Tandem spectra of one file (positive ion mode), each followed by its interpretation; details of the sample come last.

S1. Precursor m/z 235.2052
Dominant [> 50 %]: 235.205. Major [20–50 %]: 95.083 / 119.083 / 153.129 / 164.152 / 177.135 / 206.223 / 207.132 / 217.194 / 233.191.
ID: Tentative composition C16H27O+. Some main peaks are unassigned, so the spectrum may be mixed. RT = 392 s

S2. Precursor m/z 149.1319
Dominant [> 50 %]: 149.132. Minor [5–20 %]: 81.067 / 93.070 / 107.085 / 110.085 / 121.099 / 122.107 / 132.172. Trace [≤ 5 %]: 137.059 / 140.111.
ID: Tentative composition C11H17+. This scan alone may not settle the call. RT = 392 s

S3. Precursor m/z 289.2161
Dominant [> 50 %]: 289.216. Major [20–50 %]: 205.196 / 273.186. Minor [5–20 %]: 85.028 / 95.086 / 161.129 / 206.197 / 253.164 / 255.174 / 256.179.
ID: Tentative composition C19H29O2+. RT = 394 s

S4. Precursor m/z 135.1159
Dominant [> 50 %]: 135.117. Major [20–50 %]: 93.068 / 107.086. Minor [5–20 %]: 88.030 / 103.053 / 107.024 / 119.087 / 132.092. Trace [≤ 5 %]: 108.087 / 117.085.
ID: Composition C10H15+; not identified further. This scan alone may not settle the call. RT = 394 s

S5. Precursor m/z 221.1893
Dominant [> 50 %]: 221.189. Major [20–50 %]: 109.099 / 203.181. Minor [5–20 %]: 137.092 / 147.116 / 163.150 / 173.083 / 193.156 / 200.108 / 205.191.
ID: Composition C15H25O+; not identified further. RT = 394 s

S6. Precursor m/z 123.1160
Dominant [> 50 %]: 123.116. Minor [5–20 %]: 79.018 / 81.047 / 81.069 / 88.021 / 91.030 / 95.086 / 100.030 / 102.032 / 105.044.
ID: Tentative composition C9H15+. This scan alone may not settle the call. RT = 394 s

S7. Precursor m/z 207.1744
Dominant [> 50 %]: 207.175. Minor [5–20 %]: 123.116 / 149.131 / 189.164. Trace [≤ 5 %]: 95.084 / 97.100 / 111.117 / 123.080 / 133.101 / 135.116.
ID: Ion C14H23O+, likely [M+H]+ of C14H22O; structure open. Confidence 0.75. RT = 396 s.
Annotated peaks: 95.084 = C7H11+; 97.100 = C7H13+; 111.117 = C8H15+ (C6H8O lost); 123.080 = C8H11O+ (C6H12 lost); 123.116 = C9H15+ (C5H8O lost); 133.101 = C10H13+ (C4H10O lost); 135.116 = C10H15+ (C4H8O lost); 149.131 = C11H17+ (C3H6O lost); 189.164 = C14H21+ (H2O lost); 207.175 = C14H23O+ precursor

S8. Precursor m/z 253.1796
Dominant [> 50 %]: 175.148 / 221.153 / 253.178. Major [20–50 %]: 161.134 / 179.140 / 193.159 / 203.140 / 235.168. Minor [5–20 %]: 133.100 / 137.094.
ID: Composition C15H25O3+; not identified further. RT = 396 s

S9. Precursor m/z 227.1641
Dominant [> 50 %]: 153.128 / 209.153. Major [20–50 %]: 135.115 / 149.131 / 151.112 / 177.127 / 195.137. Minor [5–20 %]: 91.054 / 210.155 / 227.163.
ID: [M+H]+ of C13H22O3; a weak lead is Methyl dihydrojasmonate, CCCCCC1C(=O)CCC1CC(=O)OC or something close to it. Confidence 0.65. RT = 397 s.
Annotated peaks: 91.054 = C7H7+; 149.131 = C11H17+ (C2H6O3 lost); 151.112 = C10H15O+ (C3H8O2 lost); 153.128 = C10H17O+ (C3H6O2 lost); 177.127 = C12H17O+ (CH6O2 lost); 195.137 = C12H19O2+ (CH4O lost); 209.153 = C13H21O2+ (H2O lost); 227.163 = C13H23O3+ precursor

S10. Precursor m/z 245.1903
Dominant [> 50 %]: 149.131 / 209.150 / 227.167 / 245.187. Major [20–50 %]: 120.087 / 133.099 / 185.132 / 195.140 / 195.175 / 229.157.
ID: No confident formula. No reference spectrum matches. RT = 397 s

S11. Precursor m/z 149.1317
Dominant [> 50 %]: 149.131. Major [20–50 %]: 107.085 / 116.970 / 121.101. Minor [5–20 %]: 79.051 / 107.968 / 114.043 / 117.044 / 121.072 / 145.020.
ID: Composition C11H17+; not identified further. This scan alone may not settle the call. RT = 397 s

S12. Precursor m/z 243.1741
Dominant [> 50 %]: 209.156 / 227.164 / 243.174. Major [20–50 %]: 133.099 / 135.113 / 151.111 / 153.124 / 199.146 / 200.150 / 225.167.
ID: Tentative composition C15H24NaO+. This ion alone may not settle the call. RT = 399 s

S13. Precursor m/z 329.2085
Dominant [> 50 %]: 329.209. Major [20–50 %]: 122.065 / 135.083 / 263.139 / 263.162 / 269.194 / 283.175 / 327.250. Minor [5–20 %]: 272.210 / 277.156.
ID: Tentative composition C21H29O3+. This scan alone may not settle the call. Some main peaks are unassigned, so the spectrum may be mixed. RT = 399 s

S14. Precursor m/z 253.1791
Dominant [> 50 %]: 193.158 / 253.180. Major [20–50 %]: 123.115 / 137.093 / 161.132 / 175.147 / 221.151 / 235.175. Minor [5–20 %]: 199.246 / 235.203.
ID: Tentative composition C15H25O3+. Some main peaks are unassigned, so the spectrum may be mixed. RT = 400 s

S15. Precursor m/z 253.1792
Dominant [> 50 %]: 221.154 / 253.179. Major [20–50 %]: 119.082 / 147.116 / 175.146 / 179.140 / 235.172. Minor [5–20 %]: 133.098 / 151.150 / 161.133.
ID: Composition C15H25O3+; not identified further. RT = 402 s

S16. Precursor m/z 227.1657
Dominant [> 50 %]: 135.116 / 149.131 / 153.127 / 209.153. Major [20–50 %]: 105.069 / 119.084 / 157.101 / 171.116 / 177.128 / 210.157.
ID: [M+H]+ of C13H22O3, probably Methyl dihydrojasmonate, CCCCCC1C(=O)CCC1CC(=O)OC. Confidence 0.77. RT = 402 s.
Candidates for C13H22O3 [M+H]+, with the chance of each: Methyl dihydrojasmonate, CCCCCC1C(=O)CCC1CC(=O)OC, p=0.77; none of these, p=0.23
Annotated peaks: 105.069 = C8H9+; 135.116 = C10H15+ (C3H8O3 lost); 149.131 = C11H17+ (C2H6O3 lost); 153.127 = C10H17O+ from *C1CCC(=O)C1CCCCC; 157.101 = C12H13+ (CH10O3 lost); 177.128 = C12H17O+ (CH6O2 lost); 209.153 = C13H21O2+ (H2O lost)

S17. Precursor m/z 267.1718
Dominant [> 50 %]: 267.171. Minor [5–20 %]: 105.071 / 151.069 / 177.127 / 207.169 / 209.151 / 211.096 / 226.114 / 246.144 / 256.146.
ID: Tentative composition C17H24NaO+. This ion alone may not settle the call. RT = 403 s

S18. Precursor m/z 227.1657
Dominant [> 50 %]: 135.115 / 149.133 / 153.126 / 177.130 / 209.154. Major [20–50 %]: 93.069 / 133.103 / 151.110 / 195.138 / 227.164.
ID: Composition C13H23O3+; not identified further. This scan alone may not settle the call. RT = 403 s

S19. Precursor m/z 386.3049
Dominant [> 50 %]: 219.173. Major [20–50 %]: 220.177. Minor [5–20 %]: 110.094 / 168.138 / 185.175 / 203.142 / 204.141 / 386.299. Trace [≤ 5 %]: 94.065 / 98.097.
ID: Tentative composition C25H40NO2+. Confidence 0.57. RT = 403 s.
Annotated peaks: 94.065 = C6H8N+; 98.097 = C6H12N+; 168.138 = C10H18NO+; 203.142 = C14H19O+; 219.173 = C15H23O+

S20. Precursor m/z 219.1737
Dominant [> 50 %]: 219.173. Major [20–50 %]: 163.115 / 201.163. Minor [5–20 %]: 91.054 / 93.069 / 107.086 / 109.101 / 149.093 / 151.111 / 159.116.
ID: Composition C15H23O+; not identified further. RT = 404 s

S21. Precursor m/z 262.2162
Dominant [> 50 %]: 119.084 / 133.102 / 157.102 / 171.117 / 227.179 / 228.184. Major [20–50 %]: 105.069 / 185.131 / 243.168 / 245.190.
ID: Tentative composition C17H28NO+. Some main peaks are unassigned, so the spectrum may be mixed. RT = 404 s

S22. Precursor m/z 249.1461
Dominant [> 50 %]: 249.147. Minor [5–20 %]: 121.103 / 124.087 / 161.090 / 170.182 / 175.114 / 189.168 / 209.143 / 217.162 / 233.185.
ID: Composition C13H22NaO3+; not identified further. This ion alone may not settle the call. RT = 404 s

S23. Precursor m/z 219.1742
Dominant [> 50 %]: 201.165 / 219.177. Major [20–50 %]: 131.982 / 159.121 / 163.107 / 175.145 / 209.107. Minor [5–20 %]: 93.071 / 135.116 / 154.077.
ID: Losses from the precursor: H2O to 201.165. Fragments with one fitting formula: 93.071 C7H9+. No confident formula. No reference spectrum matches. RT = 405 s

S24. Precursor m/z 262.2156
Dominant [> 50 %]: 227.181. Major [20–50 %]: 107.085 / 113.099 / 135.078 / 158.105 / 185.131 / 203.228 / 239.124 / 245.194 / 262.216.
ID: Tentative composition C17H28NO+. This ion alone may not settle the call. Some main peaks are unassigned, so the spectrum may be mixed. RT = 405 s

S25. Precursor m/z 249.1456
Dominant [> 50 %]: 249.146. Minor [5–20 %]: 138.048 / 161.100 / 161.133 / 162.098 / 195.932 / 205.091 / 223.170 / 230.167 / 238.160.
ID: Composition C13H22NaO3+; not identified further. This ion alone may not settle the call. RT = 406 s

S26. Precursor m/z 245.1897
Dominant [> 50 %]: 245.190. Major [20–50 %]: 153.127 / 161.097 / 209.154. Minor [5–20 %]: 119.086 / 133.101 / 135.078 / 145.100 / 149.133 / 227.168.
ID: Tentative composition C17H25O+. Confidence 0.81. RT = 406 s.
Candidates for C17H24O [M+H]+, with the chance of each: Phantolide, CC(=O)c1cc2c(cc1C)C(C)(C)C(C)C2(C)C, p=0.13; none of these, p=0.87
Annotated peaks: 119.086 = C9H11+; 133.101 = C10H13+; 145.100 = C11H13+; 149.133 = C11H17+ (C6H8O lost); 153.127 = C10H17O+ (C7H8 lost); 161.097 = C11H13O+ (C6H12 lost); 245.190 = C17H25O+ precursor

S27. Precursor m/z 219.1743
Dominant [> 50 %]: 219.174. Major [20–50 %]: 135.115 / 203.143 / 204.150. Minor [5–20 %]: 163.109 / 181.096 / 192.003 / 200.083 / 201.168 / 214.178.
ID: Composition C15H23O+; not identified further. RT = 407 s

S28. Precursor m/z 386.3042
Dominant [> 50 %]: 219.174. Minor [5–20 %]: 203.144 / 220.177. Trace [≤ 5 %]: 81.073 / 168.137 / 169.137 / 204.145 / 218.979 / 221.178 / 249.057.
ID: Candidate ion formulas, none certain: C25H40NO2+ 0.38. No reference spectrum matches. RT = 407 s

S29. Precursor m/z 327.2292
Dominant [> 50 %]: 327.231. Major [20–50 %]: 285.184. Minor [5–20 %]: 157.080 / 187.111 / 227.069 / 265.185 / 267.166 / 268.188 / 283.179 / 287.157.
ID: Tentative composition C20H32NaO2+. This ion alone may not settle the call. RT = 407 s

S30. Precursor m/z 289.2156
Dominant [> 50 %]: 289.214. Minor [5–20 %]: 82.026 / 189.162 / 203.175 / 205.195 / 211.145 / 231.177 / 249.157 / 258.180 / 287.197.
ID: Tentative composition C19H29O2+. This scan alone may not settle the call. RT = 408 s

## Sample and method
Source given for the study: Homo sapiens
MS platform: maXis
Method: UPLC-Q-TOF maXis positive mode
Material: personal beauty product
Project: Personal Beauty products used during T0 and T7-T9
